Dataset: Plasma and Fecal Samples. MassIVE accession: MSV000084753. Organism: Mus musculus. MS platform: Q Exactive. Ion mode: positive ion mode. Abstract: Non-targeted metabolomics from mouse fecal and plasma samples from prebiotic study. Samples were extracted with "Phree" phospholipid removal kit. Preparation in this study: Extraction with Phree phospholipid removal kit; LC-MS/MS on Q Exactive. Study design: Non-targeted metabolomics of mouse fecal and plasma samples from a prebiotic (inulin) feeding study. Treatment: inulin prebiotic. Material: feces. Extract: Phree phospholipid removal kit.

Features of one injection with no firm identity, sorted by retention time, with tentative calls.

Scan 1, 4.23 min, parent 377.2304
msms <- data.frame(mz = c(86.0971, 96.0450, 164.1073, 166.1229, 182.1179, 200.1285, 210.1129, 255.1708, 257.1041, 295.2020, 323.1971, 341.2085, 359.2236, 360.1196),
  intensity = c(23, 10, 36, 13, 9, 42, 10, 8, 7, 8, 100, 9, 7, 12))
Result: C17H33N2O7+; most likely C17H32N2O7 as [M+H]+. No structure assigned. (p = 0.86).
Assigned peaks: 341.2085: C17H29N2O5+ (loss of 2 H2O); 323.1971: C17H27N2O4+ (loss of 3 H2O); 295.2020: C16H27N2O3+ (loss of CH6O4); 255.1708: C13H23N2O3+; 200.1285: C10H18NO3+; 182.1179: C10H16NO2+; 166.1229: C10H16NO+; 164.1073: C10H14NO+; 96.0450: C5H6NO+; 86.0971: C5H12N+

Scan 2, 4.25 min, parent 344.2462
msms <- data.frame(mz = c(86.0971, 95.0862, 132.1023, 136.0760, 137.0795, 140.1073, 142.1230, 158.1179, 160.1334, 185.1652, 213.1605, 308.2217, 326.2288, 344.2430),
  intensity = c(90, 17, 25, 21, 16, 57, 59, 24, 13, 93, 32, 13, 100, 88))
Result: Low-mass fragments fit 95.0862 C7H11+, 86.0971 C5H12N+. Possible markers: 86.0971 (leucine or isoleucine immonium). No formula scored well. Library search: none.

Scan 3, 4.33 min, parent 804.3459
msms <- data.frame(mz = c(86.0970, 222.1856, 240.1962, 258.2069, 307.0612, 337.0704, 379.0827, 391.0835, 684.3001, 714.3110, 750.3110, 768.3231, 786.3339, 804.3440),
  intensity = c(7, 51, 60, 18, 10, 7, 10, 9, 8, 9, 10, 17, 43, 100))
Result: Mass differences fit H2O to 786.3339, 2 H2O to 768.3231. Low-mass fragments fit 86.0970 C5H12N+. No formula scored well. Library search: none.

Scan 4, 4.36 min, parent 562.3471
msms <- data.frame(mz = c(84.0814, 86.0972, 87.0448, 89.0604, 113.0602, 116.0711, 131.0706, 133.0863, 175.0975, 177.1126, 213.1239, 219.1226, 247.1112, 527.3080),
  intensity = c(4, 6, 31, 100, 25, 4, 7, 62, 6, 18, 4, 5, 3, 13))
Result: Best ion formula, uncertain: C24H52NO13+. (p = 0.66).
Possible structures for C24H48O13 [M+NH4]+ (probability): 26% O=CCOCCOCCOCCOCCOCCOCCOCCOCCOCCOCCOCCO; 4% COC(=O)CCOCCOCCOCCOCCOCCOCCOCCOCCOCCOCCO; 70% none of these
Assigned peaks: 527.3080: C24H47O12+ (loss of H2O + NH3); 219.1226: C10H19O5+; 177.1126: C8H17O4+; 175.0975: C8H15O4+; 133.0863: C6H13O3+; 131.0706: C6H11O3+; 113.0602: C6H9O2+; 89.0604: C4H9O2+; 87.0448: C4H7O2+

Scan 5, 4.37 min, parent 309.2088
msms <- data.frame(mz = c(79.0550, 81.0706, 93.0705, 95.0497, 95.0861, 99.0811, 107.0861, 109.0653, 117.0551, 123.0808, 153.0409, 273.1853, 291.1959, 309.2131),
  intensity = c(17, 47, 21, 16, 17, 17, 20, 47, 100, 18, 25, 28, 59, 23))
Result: Low-mass fragments fit 109.0653 C7H9O+, 107.0861 C8H11+, 99.0811 C6H11O+, 95.0861 C7H11+, 95.0497 C6H7O+, 93.0705 C7H9+, 81.0706 C6H9+, 79.0550 C6H7+. No formula scored well. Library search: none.

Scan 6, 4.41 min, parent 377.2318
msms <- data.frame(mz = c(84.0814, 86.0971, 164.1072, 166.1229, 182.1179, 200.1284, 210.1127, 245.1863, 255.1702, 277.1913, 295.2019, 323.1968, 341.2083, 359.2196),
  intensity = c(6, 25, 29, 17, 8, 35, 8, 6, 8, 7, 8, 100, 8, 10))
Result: Low-mass fragments fit 86.0971 C5H12N+, 84.0814 C5H10N+. Possible markers: 86.0971 (leucine or isoleucine immonium). No formula scored well. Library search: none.

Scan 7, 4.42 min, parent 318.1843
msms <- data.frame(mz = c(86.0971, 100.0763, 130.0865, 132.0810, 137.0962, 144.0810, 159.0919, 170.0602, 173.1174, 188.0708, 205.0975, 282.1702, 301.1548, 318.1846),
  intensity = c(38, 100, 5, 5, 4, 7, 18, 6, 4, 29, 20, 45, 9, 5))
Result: Low-mass fragments fit 144.0810 C10H10N+, 100.0763 C5H10NO+, 86.0971 C5H12N+. Possible markers: 86.0971 (leucine or isoleucine immonium). No formula scored well. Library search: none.

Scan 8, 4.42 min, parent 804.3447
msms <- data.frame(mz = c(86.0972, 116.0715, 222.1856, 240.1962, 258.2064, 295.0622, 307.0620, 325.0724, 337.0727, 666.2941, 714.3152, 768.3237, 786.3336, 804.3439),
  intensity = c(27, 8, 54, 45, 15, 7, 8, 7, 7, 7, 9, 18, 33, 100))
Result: Mass differences fit H2O to 786.3336, 2 H2O to 768.3237. Low-mass fragments fit 116.0715 C5H10NO2+, 86.0972 C5H12N+. Possible markers: 86.0972 (leucine or isoleucine immonium). No formula scored well. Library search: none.

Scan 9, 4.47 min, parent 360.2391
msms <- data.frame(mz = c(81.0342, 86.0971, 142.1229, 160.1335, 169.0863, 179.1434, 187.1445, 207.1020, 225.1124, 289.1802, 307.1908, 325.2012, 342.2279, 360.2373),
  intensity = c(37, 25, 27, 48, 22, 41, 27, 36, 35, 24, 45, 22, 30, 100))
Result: Best ion formula, uncertain: C18H34NO6+. This scan alone may not settle the call. (p = 0.82).
Assigned peaks: 360.2373: C18H34NO6+ precursor; 342.2279: C18H32NO5+ (loss of H2O); 325.2012: C18H29O5+ (loss of H2O + NH3); 307.1908: C18H27O4+ (loss of 2 H2O + NH3); 289.1802: C18H25O3+ (loss of H9NO3); 179.1434: C12H19O+; 169.0863: C9H13O3+; 160.1335: C8H18NO2+; 142.1229: C8H16NO+; 86.0971: C5H12N+; 81.0342: C5H5O+

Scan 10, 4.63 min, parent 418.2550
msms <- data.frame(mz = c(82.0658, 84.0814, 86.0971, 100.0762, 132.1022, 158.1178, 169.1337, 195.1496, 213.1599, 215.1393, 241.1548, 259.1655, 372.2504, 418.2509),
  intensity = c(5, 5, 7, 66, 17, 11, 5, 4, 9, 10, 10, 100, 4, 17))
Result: Best ion formula, uncertain: C19H36N3O7+. (p = 0.58).
Assigned peaks: 372.2504: C18H34N3O5+ (loss of CH2O2); 259.1655: C12H23N2O4+; 241.1548: C12H21N2O3+; 215.1393: C10H19N2O3+; 213.1599: C11H21N2O2+; 195.1496: C11H19N2O+; 169.1337: C9H17N2O+; 158.1178: C8H16NO2+; 132.1022: C6H14NO2+; 100.0762: C5H10NO+; 86.0971: C5H12N+; 84.0814: C5H10N+; 82.0658: C5H8N+

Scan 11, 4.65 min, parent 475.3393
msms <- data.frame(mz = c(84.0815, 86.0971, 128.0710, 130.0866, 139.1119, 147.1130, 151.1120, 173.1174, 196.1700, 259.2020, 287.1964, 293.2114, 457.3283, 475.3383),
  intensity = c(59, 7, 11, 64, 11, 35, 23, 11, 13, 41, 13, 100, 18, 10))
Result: Mass differences fit H2O to 457.3283. Low-mass fragments fit 147.1130 C6H15N2O2+, 86.0971 C5H12N+, 84.0815 C5H10N+. Possible markers: 84.0815 (lysine or pipecolate immonium). Formula candidates: C25H43N6O3+ 0.23. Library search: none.

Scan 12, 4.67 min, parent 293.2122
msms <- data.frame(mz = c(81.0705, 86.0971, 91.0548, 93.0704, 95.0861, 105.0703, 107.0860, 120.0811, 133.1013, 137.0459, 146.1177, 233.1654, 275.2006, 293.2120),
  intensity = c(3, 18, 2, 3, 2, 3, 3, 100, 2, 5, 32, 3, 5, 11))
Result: Low-mass fragments fit 86.0971 C5H12N+. Possible markers: 86.0971 (leucine or isoleucine immonium). No formula scored well. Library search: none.

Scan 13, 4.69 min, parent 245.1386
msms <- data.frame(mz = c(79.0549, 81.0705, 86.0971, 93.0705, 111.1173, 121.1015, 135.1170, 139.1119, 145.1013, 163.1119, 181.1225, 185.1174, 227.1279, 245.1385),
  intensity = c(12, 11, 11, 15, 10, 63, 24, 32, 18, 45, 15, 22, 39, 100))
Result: Mass differences fit H2O to 227.1279, C2H4O2 to 185.1174, CH2O2 + H2O to 181.1225. Low-mass fragments fit 135.1170 C10H15+, 121.1015 C9H13+, 111.1173 C8H15+, 93.0705 C7H9+, 86.0971 C5H12N+, 81.0705 C6H9+, 79.0549 C6H7+. Possible markers: 86.0971 (leucine or isoleucine immonium). No formula scored well. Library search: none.

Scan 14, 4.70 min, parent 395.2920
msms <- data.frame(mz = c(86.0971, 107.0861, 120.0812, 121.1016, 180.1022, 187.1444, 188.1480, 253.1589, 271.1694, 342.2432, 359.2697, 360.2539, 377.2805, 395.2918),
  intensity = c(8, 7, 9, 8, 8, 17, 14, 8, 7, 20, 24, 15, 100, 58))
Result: C22H39N2O4+; most likely C22H38N2O4 as [M+H]+. No structure assigned. (p = 0.90).
Assigned peaks: 395.2918: C22H39N2O4+ precursor; 377.2805: C22H37N2O3+ (loss of H2O); 360.2539: C22H34NO3+ (loss of H2O + NH3); 359.2697: C22H35N2O2+ (loss of 2 H2O); 342.2432: C22H32NO2+ (loss of 2 H2O + NH3); 187.1444: C9H19N2O2+; 180.1022: C10H14NO2+; 121.1016: C9H13+; 120.0812: C8H10N+; 107.0861: C8H11+; 86.0971: C5H12N+

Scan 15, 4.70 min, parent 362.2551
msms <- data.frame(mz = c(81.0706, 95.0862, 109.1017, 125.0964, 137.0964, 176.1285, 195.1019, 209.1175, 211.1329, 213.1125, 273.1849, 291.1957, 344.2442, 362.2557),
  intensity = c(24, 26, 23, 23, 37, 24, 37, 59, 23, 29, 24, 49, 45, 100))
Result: Ion formula C18H36NO6+; adduct and structure open. (p = 0.92).
Assigned peaks: 362.2557: C18H36NO6+ precursor; 344.2442: C18H34NO5+ (loss of H2O); 291.1957: C18H27O3+ (loss of H9NO3); 273.1849: C18H25O2+ (loss of H11NO4); 195.1019: C11H15O3+; 176.1285: C8H18NO3+; 137.0964: C9H13O+; 125.0964: C8H13O+; 109.1017: C8H13+; 95.0862: C7H11+; 81.0706: C6H9+
